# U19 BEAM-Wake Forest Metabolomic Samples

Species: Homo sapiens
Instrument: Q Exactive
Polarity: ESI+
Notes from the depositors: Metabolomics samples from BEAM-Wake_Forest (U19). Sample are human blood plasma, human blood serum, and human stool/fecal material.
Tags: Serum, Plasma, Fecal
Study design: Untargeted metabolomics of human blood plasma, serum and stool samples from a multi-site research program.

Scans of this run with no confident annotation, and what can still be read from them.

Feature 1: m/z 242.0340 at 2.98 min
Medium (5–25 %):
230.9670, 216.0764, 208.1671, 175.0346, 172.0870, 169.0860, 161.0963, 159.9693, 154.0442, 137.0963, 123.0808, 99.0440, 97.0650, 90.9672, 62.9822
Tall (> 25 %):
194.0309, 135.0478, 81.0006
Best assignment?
[M+H]+ of C7H15NO2S3, probably methyl N-(4-methylsulfonylbutyl)carbamodithioate, CSC(=S)NCCCCS(C)(=O)=O.
Fragment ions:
  m/z 194.0309 C6H12NO2S2+ loss of CH4S
  m/z 135.0478 C5H11O2S+ (*CCCCS(C)(=O)=O)
  m/z 99.0440 C5H7O2+
  m/z 97.0650 C6H9O+
  m/z 90.9672 C2H3S2+
  m/z 81.0006 CH5O2S+
Candidates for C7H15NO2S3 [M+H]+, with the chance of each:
  methyl N-(4-methylsulfonylbutyl)carbamodithioate, CSC(=S)NCCCCS(C)(=O)=O, p=0.70
  none of these, p=0.30

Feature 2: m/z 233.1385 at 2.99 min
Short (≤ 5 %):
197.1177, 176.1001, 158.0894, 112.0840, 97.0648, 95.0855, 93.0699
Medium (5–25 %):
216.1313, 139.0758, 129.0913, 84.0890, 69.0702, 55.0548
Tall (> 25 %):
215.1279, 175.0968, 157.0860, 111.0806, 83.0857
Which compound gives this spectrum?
Tentatively 8-(3-hydroxypropoxy)-8-oxooctanoic acid, O=C(O)CCCCCCC(=O)OCCCO or a related isomer (C11H20O5, [M+H]+).
Fragment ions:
  m/z 215.1279 C11H19O4+ loss of H2O
  m/z 197.1177 C11H17O3+ loss of 2 H2O
  m/z 175.0968 C8H15O4+ loss of C3H6O
  m/z 157.0860 C8H13O3+ loss of C3H8O2
  m/z 139.0758 C8H11O2+ loss of C3H10O3
  m/z 129.0913 C7H13O2+
  m/z 111.0806 C7H11O+
  m/z 83.0857 C6H11+
  m/z 69.0702 C5H9+
  m/z 55.0548 C4H7+
Candidates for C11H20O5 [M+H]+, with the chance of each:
  8-(3-hydroxypropoxy)-8-oxooctanoic acid, O=C(O)CCCCCCC(=O)OCCCO, p=0.38
  CC(O)COC(=O)CCCCCCC(=O)O (in silico), p=0.04
  none of these, p=0.58

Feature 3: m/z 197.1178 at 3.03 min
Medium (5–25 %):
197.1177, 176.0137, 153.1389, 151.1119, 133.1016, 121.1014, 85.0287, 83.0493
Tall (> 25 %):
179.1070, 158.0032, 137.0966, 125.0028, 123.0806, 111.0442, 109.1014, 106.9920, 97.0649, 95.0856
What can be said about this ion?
Ion formula C11H17O3+; adduct and structure open. This scan alone may not settle the call.
Fragment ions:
  m/z 197.1177 C11H17O3+ precursor
  m/z 179.1070 C11H15O2+ loss of H2O
  m/z 151.1119 C10H15O+ loss of CH2O2
  m/z 137.0966 C9H13O+ loss of C2H4O2
  m/z 133.1016 C10H13+ loss of CH2O2 + H2O
  m/z 123.0806 C8H11O+ loss of C3H6O2
  m/z 121.1014 C9H13+ loss of C2H4O3
  m/z 111.0442 C6H7O2+ loss of C5H10O
  m/z 109.1014 C8H13+ loss of C3H4O3
  m/z 97.0649 C6H9O+
  m/z 95.0856 C7H11+
  m/z 85.0287 C4H5O2+
  m/z 83.0493 C5H7O+

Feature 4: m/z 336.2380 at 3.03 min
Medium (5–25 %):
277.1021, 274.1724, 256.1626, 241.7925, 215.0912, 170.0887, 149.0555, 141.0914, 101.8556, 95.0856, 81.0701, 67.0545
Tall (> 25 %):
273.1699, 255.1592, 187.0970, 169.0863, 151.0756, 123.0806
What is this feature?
Likely formula C16H30O6 ([M+NH4]+, ion C16H34NO6+).
Fragment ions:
  m/z 273.1699 C14H25O5+ loss of C2H9NO
  m/z 255.1592 C14H23O4+ loss of C2H11NO2
  m/z 169.0863 C9H13O3+
  m/z 151.0756 C9H11O2+
  m/z 141.0914 C8H13O2+
  m/z 123.0806 C8H11O+
  m/z 95.0856 C7H11+
  m/z 81.0701 C6H9+
  m/z 67.0545 C5H7+

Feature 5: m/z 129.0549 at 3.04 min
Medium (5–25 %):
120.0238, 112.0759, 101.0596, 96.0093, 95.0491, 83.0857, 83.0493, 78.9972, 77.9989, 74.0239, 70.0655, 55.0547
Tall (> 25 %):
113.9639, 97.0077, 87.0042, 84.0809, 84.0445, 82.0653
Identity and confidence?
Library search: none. No formula scored well. Precursor loses CH2O2 to 83.0493, C2H2O3 to 55.0547. Low-mass fragments fit 101.0596 C5H9O2+, 95.0491 C6H7O+, 84.0445 C4H6NO+, 83.0493 C5H7O+, 74.0239 C2H4NO2+, 55.0547 C4H7+.

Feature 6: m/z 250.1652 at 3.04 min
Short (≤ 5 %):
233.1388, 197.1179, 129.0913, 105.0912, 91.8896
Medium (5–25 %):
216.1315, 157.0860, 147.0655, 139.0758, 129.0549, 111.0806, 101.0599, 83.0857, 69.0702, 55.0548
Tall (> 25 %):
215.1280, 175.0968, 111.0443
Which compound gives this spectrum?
[M+NH4]+ of C11H20O5; best candidate, uncertain: neopentyl glycol adipate, CC(C)(CO)COC(=O)CCCCC(=O)O. Class: Hydroxy acids and derivatives.
Fragment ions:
  m/z 215.1280 C11H19O4+ loss of H2O + NH3
  m/z 175.0968 C8H15O4+ loss of C3H9NO
  m/z 157.0860 C8H13O3+ loss of C3H11NO2
  m/z 147.0655 C6H11O4+
  m/z 139.0758 C8H11O2+
  m/z 129.0549 C6H9O3+
  m/z 111.0806 C7H11O+
  m/z 111.0443 C6H7O2+
  m/z 101.0599 C5H9O2+
  m/z 83.0857 C6H11+
  m/z 69.0702 C5H9+
  m/z 55.0548 C4H7+
Candidates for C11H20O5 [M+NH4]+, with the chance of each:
  neopentyl glycol adipate, CC(C)(CO)COC(=O)CCCCC(=O)O, p=0.62
  6-(2-hydroxypentoxy)-6-oxohexanoic acid, CCCC(O)COC(=O)CCCCC(=O)O, p=0.04
  6-(3-hydroxypentoxy)-6-oxohexanoic acid, CCC(O)CCOC(=O)CCCCC(=O)O, p=0.04
  6-(5-hydroxypentoxy)-6-oxohexanoic acid, O=C(O)CCCCC(=O)OCCCCCO, p=0.03
  none of these, p=0.27

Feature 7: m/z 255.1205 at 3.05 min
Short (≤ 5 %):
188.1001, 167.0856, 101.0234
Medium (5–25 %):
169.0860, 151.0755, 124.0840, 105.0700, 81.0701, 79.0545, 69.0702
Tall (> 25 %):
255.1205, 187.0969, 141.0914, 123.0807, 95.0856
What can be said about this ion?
Tentatively 8-(3-hydroxypropoxy)-8-oxooctanoic acid, O=C(O)CCCCCCC(=O)OCCCO or a related isomer (C11H20O5, [M+Na]+). Another ion of the same compound would help confirm this.
Fragment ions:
  m/z 255.1205 C11H20NaO5+ precursor
  m/z 187.0969 C9H15O4+ loss of C2H5NaO
  m/z 169.0860 C9H13O3+ loss of C2H7NaO2
  m/z 151.0755 C9H11O2+
  m/z 141.0914 C8H13O2+
  m/z 123.0807 C8H11O+
  m/z 105.0700 C8H9+
  m/z 95.0856 C7H11+
  m/z 81.0701 C6H9+
  m/z 79.0545 C6H7+
  m/z 69.0702 C5H9+

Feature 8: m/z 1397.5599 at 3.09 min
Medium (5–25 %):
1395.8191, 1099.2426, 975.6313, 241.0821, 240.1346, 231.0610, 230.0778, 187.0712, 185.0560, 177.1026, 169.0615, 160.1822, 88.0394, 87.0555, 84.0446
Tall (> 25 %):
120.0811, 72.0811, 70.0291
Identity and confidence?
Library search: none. No formula scored well. Low-mass fragments fit 169.0615 C7H9N2O3+, 120.0811 C8H10N+, 88.0394 C3H6NO2+, 87.0555 C3H7N2O+, 84.0446 C4H6NO+, 72.0811 C4H10N+, 70.0291 C3H4NO+.

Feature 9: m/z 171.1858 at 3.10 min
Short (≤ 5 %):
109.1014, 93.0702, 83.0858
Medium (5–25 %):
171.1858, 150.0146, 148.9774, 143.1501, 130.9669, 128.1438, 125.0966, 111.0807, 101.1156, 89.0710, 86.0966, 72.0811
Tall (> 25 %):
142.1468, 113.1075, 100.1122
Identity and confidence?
Likely formula C10H22N2 ([M+H]+, ion C10H23N2+).
Fragment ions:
  m/z 171.1858 C10H23N2+ precursor
  m/z 128.1438 C8H18N+ loss of C2H5N
  m/z 113.1075 C6H13N2+ loss of C4H10
  m/z 100.1122 C6H14N+ loss of C4H9N
  m/z 93.0702 C7H9+ loss of C3H14N2
  m/z 86.0966 C5H12N+ loss of C5H11N
  m/z 83.0858 C6H11+ loss of C4H12N2
  m/z 72.0811 C4H10N+ loss of C6H13N
Candidates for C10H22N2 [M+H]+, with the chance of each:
  N,N,N',N'-tetraethylethene-1,2-diamine, CCN(C=CN(CC)CC)CC, p=0.17
  none of these, p=0.83

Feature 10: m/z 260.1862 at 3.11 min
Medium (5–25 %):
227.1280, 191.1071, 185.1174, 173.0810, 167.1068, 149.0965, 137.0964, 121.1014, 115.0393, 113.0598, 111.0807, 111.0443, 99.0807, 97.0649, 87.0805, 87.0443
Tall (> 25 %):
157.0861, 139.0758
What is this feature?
Likely formula C13H22O4 ([M+NH4]+, ion C13H26NO4+).
Fragment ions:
  m/z 185.1174 C10H17O3+ loss of C3H9NO
  m/z 173.0810 C8H13O4+ loss of C5H13N
  m/z 167.1068 C10H15O2+ loss of C3H11NO2
  m/z 157.0861 C8H13O3+
  m/z 149.0965 C10H13O+
  m/z 139.0758 C8H11O2+
  m/z 137.0964 C9H13O+
  m/z 121.1014 C9H13+
  m/z 115.0393 C5H7O3+
  m/z 113.0598 C6H9O2+
  m/z 111.0807 C7H11O+
  m/z 111.0443 C6H7O2+
  m/z 99.0807 C6H11O+
  m/z 97.0649 C6H9O+
  m/z 87.0805 C5H11O+
  m/z 87.0443 C4H7O2+

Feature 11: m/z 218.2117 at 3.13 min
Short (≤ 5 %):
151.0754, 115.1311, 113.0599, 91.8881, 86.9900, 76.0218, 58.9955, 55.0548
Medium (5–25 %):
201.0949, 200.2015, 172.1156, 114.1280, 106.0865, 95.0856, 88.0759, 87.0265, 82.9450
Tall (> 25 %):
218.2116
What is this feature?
Best ion formula, uncertain: C12H28NO2+.

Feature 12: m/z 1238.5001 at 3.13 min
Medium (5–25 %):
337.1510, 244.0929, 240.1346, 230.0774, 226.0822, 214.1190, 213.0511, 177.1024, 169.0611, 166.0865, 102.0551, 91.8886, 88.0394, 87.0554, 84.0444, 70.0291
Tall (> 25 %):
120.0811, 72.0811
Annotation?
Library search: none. No formula scored well. Low-mass fragments fit 169.0611 C7H9N2O3+, 166.0865 C9H12NO2+, 120.0811 C8H10N+, 102.0551 C4H8NO2+, 88.0394 C3H6NO2+, 87.0554 C3H7N2O+, 84.0444 C4H6NO+, 72.0811 C4H10N+, 70.0291 C3H4NO+.

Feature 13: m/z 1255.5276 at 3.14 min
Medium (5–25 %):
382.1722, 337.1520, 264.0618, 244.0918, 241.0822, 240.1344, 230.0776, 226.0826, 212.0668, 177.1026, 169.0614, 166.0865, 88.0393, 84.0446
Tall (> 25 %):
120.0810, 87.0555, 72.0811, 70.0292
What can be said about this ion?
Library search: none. No formula scored well. Low-mass fragments fit 169.0614 C7H9N2O3+, 166.0865 C9H12NO2+, 120.0810 C8H10N+, 88.0393 C3H6NO2+, 87.0555 C3H7N2O+, 84.0446 C4H6NO+, 72.0811 C4H10N+, 70.0292 C3H4NO+.

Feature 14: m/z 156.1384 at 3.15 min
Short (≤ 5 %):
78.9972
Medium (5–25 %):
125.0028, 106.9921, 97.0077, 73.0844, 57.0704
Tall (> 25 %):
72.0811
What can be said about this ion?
Likely formula C9H17NO ([M+H]+, ion C9H18NO+).
Fragment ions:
  m/z 72.0811 C4H10N+ loss of C5H8O
  m/z 57.0704 C4H9+ loss of C5H9NO

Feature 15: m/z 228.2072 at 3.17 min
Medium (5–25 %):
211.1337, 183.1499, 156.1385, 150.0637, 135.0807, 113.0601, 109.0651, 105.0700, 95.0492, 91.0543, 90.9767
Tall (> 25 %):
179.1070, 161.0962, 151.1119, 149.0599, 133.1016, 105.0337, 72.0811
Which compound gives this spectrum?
Best ion formula, uncertain: C12H26N3O+. This scan alone may not settle the call. Some main peaks are unassigned, so the spectrum may be mixed.
